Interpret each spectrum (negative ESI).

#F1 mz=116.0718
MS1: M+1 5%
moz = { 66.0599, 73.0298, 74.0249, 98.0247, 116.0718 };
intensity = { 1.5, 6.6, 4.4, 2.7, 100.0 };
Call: Ion formula probably C5H10NO2-. Class: Carboxylic acids and derivatives. (p = 0.79). Observed at 735 s. Energy setting: 40.
Peak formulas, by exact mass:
- 116.0718 C5H10NO2- precursor
- 74.0249 C2H4NO2- loss of C3H6
- 73.0298 C3H5O2- loss of C2H5N

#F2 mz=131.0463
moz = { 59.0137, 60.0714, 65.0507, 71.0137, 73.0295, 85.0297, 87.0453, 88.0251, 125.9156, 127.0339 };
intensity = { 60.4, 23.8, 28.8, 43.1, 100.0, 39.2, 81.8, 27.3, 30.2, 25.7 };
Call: C4H7N2O3-; most likely C4H8N2O3 as [M-H]-. No structure assigned. Observed at 586 s. Energy setting: 40.

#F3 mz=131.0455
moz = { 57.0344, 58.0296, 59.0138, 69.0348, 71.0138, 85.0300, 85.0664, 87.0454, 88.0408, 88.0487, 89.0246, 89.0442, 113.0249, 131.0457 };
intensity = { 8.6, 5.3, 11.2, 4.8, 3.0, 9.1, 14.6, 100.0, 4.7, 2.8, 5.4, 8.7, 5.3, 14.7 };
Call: Small ions: 89.0246 C3H5O3-, 87.0454 C4H7O2-, 85.0300 C4H5O2-, 59.0138 C2H3O2-, 58.0296 C2H4NO-, 57.0344 C3H5O-. The spectrum may be mixed. Observed at 450 s. Energy setting: 40.

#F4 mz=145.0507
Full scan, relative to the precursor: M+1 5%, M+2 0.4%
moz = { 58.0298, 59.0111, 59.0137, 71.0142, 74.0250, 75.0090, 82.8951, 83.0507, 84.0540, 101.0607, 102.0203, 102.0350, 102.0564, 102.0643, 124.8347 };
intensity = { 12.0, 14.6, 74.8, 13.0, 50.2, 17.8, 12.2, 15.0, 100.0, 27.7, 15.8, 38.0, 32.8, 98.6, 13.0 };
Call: The ion is C6H9O4-. This scan alone may not settle the call. Much of the strong signal is not assigned to this ion. Observed at 418 s. Energy setting: 40.

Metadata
Organism or sample type: Mus musculus
MS platform: Thermo Q Exactive Orbitrap
Dose: 100 mg/kg
Material: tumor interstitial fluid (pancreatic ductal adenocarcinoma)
Treatment: arginase inhibitor CB-1158
Time: 2 hours after treatment
This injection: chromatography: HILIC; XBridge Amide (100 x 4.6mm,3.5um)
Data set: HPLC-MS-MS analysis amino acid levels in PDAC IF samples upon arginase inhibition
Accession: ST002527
